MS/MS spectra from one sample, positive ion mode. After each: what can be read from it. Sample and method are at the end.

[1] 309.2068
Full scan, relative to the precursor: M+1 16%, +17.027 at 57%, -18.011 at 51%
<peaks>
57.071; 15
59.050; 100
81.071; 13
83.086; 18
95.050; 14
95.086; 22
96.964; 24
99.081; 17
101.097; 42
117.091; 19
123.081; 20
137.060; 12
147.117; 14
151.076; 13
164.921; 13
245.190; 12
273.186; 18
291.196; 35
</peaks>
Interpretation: Ion formula probably C18H29O4+. Observed at 2044 s. Energy setting: 27.5.
Peak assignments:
- m/z 291.196 C18H27O3+ (loss of H2O)
- m/z 273.186 C18H25O2+ (loss of 2 H2O)
- m/z 151.076 C9H11O2+ (loss of C9H18O2)
- m/z 147.117 C11H15+ (loss of C7H14O4)
- m/z 137.060 C8H9O2+ (loss of C10H20O2)
- m/z 123.081 C8H11O+ (loss of C10H18O3)
- m/z 117.091 C6H13O2+ (loss of C12H16O2)
- m/z 101.097 C6H13O+
- m/z 99.081 C6H11O+
- m/z 95.086 C7H11+
- m/z 95.050 C6H7O+
- m/z 83.086 C6H11+
- m/z 81.071 C6H9+
- m/z 59.050 C3H7O+
- m/z 57.071 C4H9+

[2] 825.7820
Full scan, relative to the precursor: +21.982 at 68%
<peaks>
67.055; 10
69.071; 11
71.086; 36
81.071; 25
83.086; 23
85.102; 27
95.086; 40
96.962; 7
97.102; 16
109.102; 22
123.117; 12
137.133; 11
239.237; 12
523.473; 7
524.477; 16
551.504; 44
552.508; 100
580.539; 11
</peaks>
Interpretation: By mass alone: 137.133 C10H17+, 109.102 C8H13+, 97.102 C7H13+, 95.086 C7H11+, 85.102 C6H13+, 83.086 C6H11+, 81.071 C6H9+, 71.086 C5H11+, 69.071 C5H9+, 67.055 C5H7+. Observed at 1360 s. Energy setting: 27.5.

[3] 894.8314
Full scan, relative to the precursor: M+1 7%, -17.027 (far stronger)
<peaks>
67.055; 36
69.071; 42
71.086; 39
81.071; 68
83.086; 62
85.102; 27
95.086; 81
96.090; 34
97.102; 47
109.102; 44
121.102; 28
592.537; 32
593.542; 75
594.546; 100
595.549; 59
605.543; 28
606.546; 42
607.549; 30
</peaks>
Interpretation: By mass alone: 109.102 C8H13+, 97.102 C7H13+, 95.086 C7H11+, 85.102 C6H13+, 83.086 C6H11+, 81.071 C6H9+, 71.086 C5H11+, 69.071 C5H9+, 67.055 C5H7+. Observed at 1334 s. Energy setting: 27.5.

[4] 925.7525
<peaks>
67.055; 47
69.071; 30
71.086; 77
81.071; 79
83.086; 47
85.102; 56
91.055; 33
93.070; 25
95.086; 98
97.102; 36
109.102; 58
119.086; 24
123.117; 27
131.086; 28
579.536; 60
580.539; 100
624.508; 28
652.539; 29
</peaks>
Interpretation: By mass alone: 131.086 C10H11+, 119.086 C9H11+, 109.102 C8H13+, 97.102 C7H13+, 95.086 C7H11+, 93.070 C7H9+, 91.055 C7H7+, 85.102 C6H13+, 83.086 C6H11+, 81.071 C6H9+, 71.086 C5H11+, 69.071 C5H9+, 67.055 C5H7+. Possible markers: 91.055 (benzyl or tropylium). The spectrum may be mixed. Observed at 1278 s. Energy setting: 27.5.

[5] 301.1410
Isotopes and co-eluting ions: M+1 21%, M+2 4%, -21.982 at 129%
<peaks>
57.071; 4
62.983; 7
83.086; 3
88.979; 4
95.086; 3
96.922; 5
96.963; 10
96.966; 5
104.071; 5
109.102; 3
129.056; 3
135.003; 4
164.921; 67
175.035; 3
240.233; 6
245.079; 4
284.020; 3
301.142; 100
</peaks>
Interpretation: Ion formula probably C16H22NaO4+. Observed at 1479 s. Energy setting: 27.5.

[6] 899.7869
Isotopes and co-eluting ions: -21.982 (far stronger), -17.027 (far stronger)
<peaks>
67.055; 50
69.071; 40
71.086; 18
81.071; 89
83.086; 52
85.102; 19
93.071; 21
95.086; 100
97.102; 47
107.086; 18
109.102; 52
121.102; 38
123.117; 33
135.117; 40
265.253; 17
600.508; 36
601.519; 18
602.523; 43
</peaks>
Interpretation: Ion formula probably C57H104NO6+. Observed at 1311 s. Energy setting: 27.5.

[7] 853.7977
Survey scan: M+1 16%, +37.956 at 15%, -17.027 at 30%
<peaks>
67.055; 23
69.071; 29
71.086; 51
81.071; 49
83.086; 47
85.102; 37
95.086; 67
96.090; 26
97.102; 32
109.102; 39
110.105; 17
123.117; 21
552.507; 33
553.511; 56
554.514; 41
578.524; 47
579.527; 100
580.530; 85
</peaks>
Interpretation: The ion is C52H105N2O6+. Another ion of the same compound would help confirm this. Observed at 1333 s. Energy setting: 27.5.

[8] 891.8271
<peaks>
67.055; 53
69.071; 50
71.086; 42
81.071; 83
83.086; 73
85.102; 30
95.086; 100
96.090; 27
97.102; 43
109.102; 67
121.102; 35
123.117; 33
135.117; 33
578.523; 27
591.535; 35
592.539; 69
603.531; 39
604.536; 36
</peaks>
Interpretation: By mass alone: 109.102 C8H13+, 97.102 C7H13+, 95.086 C7H11+, 85.102 C6H13+, 83.086 C6H11+, 81.071 C6H9+, 71.086 C5H11+, 69.071 C5H9+, 67.055 C5H7+. The spectrum may be mixed. Observed at 1289 s. Energy setting: 27.5.

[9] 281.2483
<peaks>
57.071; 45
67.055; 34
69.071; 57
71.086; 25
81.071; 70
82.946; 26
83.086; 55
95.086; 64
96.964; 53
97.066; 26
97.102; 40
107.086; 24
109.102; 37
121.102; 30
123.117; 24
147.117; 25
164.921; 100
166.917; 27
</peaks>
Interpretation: The ion is C18H33O2+. The spectrum may be mixed. Observed at 1976 s. Energy setting: 27.5.
Peak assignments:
- m/z 147.117 C11H15+ (loss of C7H18O2)
- m/z 109.102 C8H13+ (loss of C10H20O2)
- m/z 107.086 C8H11+ (loss of C10H22O2)
- m/z 97.102 C7H13+ (loss of C11H20O2)
- m/z 97.066 C6H9O+ (loss of C12H24O)
- m/z 95.086 C7H11+ (loss of C11H22O2)
- m/z 83.086 C6H11+ (loss of C12H22O2)
- m/z 81.071 C6H9+
- m/z 71.086 C5H11+
- m/z 69.071 C5H9+
- m/z 67.055 C5H7+
- m/z 57.071 C4H9+

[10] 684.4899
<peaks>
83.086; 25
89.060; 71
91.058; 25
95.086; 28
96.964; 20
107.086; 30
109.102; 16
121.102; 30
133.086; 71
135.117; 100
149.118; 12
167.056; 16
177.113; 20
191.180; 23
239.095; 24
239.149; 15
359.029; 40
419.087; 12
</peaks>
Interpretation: Ion formula probably C34H70NO12+. This scan alone may not settle the call. Observed at 1289 s. Energy setting: 27.5.
Peak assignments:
- m/z 239.149 C10H23O6+
- m/z 239.095 C15H13NO2+•
- m/z 191.180 C14H23+
- m/z 177.113 C8H17O4+
- m/z 167.056 C5H11O6+
- m/z 133.086 C6H13O3+
- m/z 109.102 C8H13+
- m/z 107.086 C8H11+
- m/z 95.086 C7H11+
- m/z 89.060 C4H9O2+
- m/z 83.086 C6H11+

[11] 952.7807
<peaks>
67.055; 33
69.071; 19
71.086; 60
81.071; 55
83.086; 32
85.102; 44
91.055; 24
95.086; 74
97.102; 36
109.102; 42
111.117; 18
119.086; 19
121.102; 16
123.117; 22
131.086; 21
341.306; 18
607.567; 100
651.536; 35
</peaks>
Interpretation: By mass alone: 131.086 C10H11+, 119.086 C9H11+, 111.117 C8H15+, 109.102 C8H13+, 97.102 C7H13+, 95.086 C7H11+, 91.055 C7H7+, 85.102 C6H13+, 83.086 C6H11+, 81.071 C6H9+, 71.086 C5H11+, 69.071 C5H9+, 67.055 C5H7+. Possible markers: 91.055 (benzyl or tropylium). The spectrum may be mixed. Observed at 1339 s. Energy setting: 27.5.

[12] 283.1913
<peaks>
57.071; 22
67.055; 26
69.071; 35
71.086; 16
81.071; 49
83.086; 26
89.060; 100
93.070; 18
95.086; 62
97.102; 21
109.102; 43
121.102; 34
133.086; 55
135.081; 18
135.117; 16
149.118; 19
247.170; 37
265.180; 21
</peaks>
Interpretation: C16H27O4+; most likely C16H26O4 as [M+H]+. No structure assigned. The spectrum may be mixed. Observed at 1978 s. Energy setting: 27.5.
Peak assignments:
- m/z 265.180 C16H25O3+ (loss of H2O)
- m/z 247.170 C16H23O2+ (loss of 2 H2O)
- m/z 135.081 C9H11O+ (loss of C7H16O3)
- m/z 109.102 C8H13+ (loss of C8H14O4)
- m/z 97.102 C7H13+ (loss of C9H14O4)
- m/z 95.086 C7H11+ (loss of C9H16O4)
- m/z 93.070 C7H9+ (loss of C9H18O4)
- m/z 83.086 C6H11+
- m/z 81.071 C6H9+
- m/z 71.086 C5H11+
- m/z 69.071 C5H9+
- m/z 67.055 C5H7+
- m/z 57.071 C4H9+

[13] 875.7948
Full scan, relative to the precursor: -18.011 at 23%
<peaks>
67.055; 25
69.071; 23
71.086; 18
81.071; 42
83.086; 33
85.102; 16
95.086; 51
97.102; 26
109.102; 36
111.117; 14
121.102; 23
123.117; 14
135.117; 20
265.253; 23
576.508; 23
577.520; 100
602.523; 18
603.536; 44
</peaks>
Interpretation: By mass alone: 111.117 C8H15+, 109.102 C8H13+, 97.102 C7H13+, 95.086 C7H11+, 85.102 C6H13+, 83.086 C6H11+, 81.071 C6H9+, 71.086 C5H11+, 69.071 C5H9+, 67.055 C5H7+. Observed at 1293 s. Energy setting: 27.5.

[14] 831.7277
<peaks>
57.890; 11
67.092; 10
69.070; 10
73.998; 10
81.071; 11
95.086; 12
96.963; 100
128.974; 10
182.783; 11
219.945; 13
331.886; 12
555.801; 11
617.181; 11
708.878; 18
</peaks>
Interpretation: By mass alone: 95.086 C7H11+, 81.071 C6H9+, 69.070 C5H9+. Observed at 1283 s. Energy setting: 27.5.

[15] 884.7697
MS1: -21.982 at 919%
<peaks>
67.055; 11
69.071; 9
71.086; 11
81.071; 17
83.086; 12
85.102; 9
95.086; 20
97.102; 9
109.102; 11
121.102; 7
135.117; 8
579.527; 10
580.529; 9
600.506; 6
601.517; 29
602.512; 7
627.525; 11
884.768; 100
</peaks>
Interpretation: The ion is C54H103NNaO6+. Another ion of the same compound would help confirm this. Observed at 1292 s. Energy setting: 27.5.
Peak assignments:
- m/z 884.768 precursor
- m/z 580.529 C34H71NNaO4+
- m/z 109.102 C8H13+
- m/z 97.102 C7H13+
- m/z 95.086 C7H11+
- m/z 85.102 C6H13+
- m/z 83.086 C6H11+
- m/z 81.071 C6H9+
- m/z 71.086 C5H11+
- m/z 69.071 C5H9+
- m/z 67.055 C5H7+

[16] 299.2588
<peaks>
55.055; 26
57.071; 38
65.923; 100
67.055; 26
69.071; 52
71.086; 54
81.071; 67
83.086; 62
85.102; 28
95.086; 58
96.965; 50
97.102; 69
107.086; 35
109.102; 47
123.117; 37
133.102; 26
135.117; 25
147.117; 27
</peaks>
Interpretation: The ion is C18H35O3+. The spectrum may be mixed. Observed at 2033 s. Energy setting: 27.5.
Peak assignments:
- m/z 147.117 C11H15+ (loss of C7H20O3)
- m/z 133.102 C10H13+ (loss of C8H22O3)
- m/z 109.102 C8H13+ (loss of C10H22O3)
- m/z 107.086 C8H11+ (loss of C10H24O3)
- m/z 97.102 C7H13+
- m/z 95.086 C7H11+
- m/z 85.102 C6H13+
- m/z 83.086 C6H11+
- m/z 81.071 C6H9+
- m/z 71.086 C5H11+
- m/z 69.071 C5H9+
- m/z 67.055 C5H7+
- m/z 57.071 C4H9+
- m/z 55.055 C4H7+

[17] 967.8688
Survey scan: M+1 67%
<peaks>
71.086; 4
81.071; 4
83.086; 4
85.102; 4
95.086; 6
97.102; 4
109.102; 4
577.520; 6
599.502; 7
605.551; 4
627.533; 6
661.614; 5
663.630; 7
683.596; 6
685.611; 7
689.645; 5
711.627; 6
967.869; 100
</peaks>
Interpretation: The ion is C61H116NaO6+. Observed at 1541 s. Energy setting: 27.5.
Peak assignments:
- m/z 967.869 precursor
- m/z 689.645 C43H86NaO4+
- m/z 663.630 C41H84NaO4+
- m/z 599.502 C37H68NaO4+
- m/z 109.102 C8H13+
- m/z 97.102 C7H13+
- m/z 95.086 C7H11+
- m/z 85.102 C6H13+
- m/z 83.086 C6H11+
- m/z 81.071 C6H9+
- m/z 71.086 C5H11+

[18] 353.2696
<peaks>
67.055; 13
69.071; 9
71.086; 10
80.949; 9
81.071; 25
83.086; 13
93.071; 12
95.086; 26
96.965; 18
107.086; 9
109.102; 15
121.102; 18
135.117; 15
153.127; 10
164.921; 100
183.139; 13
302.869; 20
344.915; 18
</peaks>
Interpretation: Ion formula probably C21H37O4+. The spectrum may be mixed. Observed at 1984 s. Energy setting: 27.5.
Peak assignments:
- m/z 183.139 C11H19O2+ (loss of C10H18O2)
- m/z 153.127 C10H17O+
- m/z 109.102 C8H13+
- m/z 107.086 C8H11+
- m/z 95.086 C7H11+
- m/z 93.071 C7H9+
- m/z 83.086 C6H11+
- m/z 81.071 C6H9+
- m/z 71.086 C5H11+
- m/z 69.071 C5H9+
- m/z 67.055 C5H7+

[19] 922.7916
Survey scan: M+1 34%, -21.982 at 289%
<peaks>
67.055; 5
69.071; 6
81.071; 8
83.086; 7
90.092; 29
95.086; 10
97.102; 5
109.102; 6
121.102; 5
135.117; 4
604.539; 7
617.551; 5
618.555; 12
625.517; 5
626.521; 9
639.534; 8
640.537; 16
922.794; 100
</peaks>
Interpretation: Ion formula probably C58H106NaO6+. Class: Glycerolipids. The selected precursor is its M+1 isotope peak. Observed at 1318 s. Energy setting: 27.5.

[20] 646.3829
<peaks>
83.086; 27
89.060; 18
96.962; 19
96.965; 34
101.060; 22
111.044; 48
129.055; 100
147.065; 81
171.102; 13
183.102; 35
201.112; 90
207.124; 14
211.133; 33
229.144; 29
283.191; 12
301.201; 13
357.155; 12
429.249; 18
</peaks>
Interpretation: Ion formula probably C32H56NO12+. Observed at 1287 s. Energy setting: 27.5.
Peak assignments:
- m/z 429.249 C22H37O8+
- m/z 283.191 C16H27O4+
- m/z 229.144 C12H21O4+
- m/z 211.133 C12H19O3+
- m/z 207.124 C9H19O5+
- m/z 201.112 C10H17O4+
- m/z 183.102 C10H15O3+
- m/z 171.102 C9H15O3+
- m/z 147.065 C6H11O4+
- m/z 129.055 C6H9O3+
- m/z 111.044 C6H7O2+
- m/z 101.060 C5H9O2+
- m/z 89.060 C4H9O2+
- m/z 83.086 C6H11+
Ranked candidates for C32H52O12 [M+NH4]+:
- O=C1CCCCCCC(=O)OCCCCOC(=O)CCCCC(=O)OCCCCOC(=O)CCCCC(=O)OCCCCO1 (in silico), p=6%
- O=C1CCCCC(=O)OCCCCOC(=O)CCCCC(=O)OCCCCOC(=O)CCCCC(=O)OCCCCCCO1 (in silico), p=5%
- something else, p=89%

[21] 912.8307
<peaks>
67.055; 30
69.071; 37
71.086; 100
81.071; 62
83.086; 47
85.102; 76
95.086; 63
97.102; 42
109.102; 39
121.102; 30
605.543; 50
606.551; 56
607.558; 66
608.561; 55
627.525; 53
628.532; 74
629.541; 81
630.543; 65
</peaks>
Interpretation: By mass alone: 109.102 C8H13+, 97.102 C7H13+, 95.086 C7H11+, 85.102 C6H13+, 83.086 C6H11+, 81.071 C6H9+, 71.086 C5H11+, 69.071 C5H9+, 67.055 C5H7+. The spectrum may be mixed. Observed at 1357 s. Energy setting: 27.5.

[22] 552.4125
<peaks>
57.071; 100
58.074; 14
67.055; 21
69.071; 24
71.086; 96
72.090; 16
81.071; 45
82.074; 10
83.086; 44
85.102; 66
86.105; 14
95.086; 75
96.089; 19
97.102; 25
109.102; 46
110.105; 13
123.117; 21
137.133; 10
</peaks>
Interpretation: Ion formula probably C28H58NO9+. This spectrum alone may not be enough to confirm it. The spectrum may be mixed. Observed at 1305 s. Energy setting: 27.5.
Peak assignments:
- m/z 137.133 C10H17+
- m/z 109.102 C8H13+
- m/z 97.102 C7H13+
- m/z 95.086 C7H11+
- m/z 85.102 C6H13+
- m/z 83.086 C6H11+
- m/z 81.071 C6H9+
- m/z 71.086 C5H11+
- m/z 69.071 C5H9+
- m/z 67.055 C5H7+
- m/z 57.071 C4H9+

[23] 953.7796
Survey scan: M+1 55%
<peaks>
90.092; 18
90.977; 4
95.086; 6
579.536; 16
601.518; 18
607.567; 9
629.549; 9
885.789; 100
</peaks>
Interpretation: By mass alone: 95.086 C7H11+, 90.092 C4H12NO+. Observed at 1450 s. Energy setting: 27.5.

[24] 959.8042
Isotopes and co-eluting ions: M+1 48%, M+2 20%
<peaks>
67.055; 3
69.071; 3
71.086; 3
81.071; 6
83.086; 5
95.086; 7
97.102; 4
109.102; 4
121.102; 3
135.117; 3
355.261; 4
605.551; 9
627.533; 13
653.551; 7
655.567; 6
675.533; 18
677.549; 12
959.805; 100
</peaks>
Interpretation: The ion is C61H108NaO6+. Class: Glycerolipids. Observed at 1328 s. Energy setting: 27.5.
Peak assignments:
- m/z 959.805 precursor
- m/z 653.551 C41H74NaO4+
- m/z 627.533 C39H72NaO4+
- m/z 355.261 C22H36NaO2+
- m/z 109.102 C8H13+
- m/z 97.102 C7H13+
- m/z 95.086 C7H11+
- m/z 83.086 C6H11+
- m/z 81.071 C6H9+
- m/z 71.086 C5H11+
- m/z 69.071 C5H9+
- m/z 67.055 C5H7+

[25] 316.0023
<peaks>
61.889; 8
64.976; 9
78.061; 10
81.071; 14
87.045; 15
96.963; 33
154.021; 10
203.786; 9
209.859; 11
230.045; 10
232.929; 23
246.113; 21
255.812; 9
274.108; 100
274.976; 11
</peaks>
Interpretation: By mass alone: 87.045 C4H7O2+, 81.071 C6H9+. The spectrum may be mixed. Observed at 2028 s. Energy setting: 27.5.

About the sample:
Organism or sample type: Homo sapiens
Instrument: Thermo Q Exactive Orbitrap
Material: adipose tissue
Clinical group: healthy
Extract: hexane phase (neutral lipids)
Run details: chromatography: Reversed phase; Thermo Accucore C18 (150 x 2.1mm,2.6um); extraction phase: HEX; sample source: Gluteal WAT
Dataset: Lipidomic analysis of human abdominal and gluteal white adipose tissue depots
